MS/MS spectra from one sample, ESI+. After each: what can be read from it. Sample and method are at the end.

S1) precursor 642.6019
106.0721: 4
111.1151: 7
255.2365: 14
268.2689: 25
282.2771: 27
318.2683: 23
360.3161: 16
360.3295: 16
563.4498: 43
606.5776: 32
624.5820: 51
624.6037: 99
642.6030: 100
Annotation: Ion formula probably C39H80NO5+. It comes off at 12.3 min.

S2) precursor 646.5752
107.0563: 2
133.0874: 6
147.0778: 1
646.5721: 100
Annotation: Composition C39H77NNaO4+; not identified further. Another ion of the same compound would help confirm this. It comes off at 12.3 min.

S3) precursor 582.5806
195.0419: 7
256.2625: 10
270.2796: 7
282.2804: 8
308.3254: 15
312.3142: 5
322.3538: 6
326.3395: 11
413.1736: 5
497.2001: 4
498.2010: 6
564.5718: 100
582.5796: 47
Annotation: C37H76NO3+; most likely C37H75NO3 as [M+H]+. No structure assigned. Class: Sphingolipids. This scan alone may not settle the call. It comes off at 12.3 min.

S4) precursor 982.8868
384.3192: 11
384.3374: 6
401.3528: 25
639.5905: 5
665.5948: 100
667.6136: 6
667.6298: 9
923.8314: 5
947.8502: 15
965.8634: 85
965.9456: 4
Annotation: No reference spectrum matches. No confident formula. Neutral losses: NH3 to 965.8634, H2O + NH3 to 947.8502. It comes off at 12.3 min.

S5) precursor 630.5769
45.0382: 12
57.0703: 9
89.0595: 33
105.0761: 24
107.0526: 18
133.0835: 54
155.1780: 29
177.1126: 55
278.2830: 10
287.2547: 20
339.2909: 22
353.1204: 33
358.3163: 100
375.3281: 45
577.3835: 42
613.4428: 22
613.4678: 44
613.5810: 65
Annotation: Composition C39H77NNaO3+; not identified further. Another ion of the same compound would help confirm this. It comes off at 12.4 min.

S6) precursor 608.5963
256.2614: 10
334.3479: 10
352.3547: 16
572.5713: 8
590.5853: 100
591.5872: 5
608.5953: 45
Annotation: C39H78NO3+; most likely C39H77NO3 as [M+H]+. No structure assigned. Class: Sphingolipids. This scan alone may not settle the call. It comes off at 12.4 min.

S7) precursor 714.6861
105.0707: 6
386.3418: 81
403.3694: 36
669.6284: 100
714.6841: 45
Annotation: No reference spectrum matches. Formula candidates: C46H88N3O2+ 0.76. Neutral losses: C2H7N to 669.6284. Fragments with one fitting formula: 105.0707 C8H9+. It comes off at 12.4 min.

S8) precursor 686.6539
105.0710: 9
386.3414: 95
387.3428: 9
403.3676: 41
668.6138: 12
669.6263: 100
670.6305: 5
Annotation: C44H84N3O2+; most likely C44H80N2O2 as [M+NH4]+. No structure assigned. It comes off at 12.4 min.
Ranked candidates for C44H80N2O2 [M+NH4]+: CCCCCCCCCCCCCCCCCC(=O)NCc1cccc(CNC(=O)CCCCCCCCCCCCCCCCC)c1 (48%) | CCCCCCCCCCCCCCCCCC(=O)NCc1ccc(CNC(=O)CCCCCCCCCCCCCCCCC)cc1 (3%) | something else (49%)

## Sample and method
Source given for the study: unidentified soil organisms
Mass spectrometer: TripleTOF 5600
Method: positive mode, TripleTOF 5600
Material: soil
Data set: Nitrogen deposition soil samples
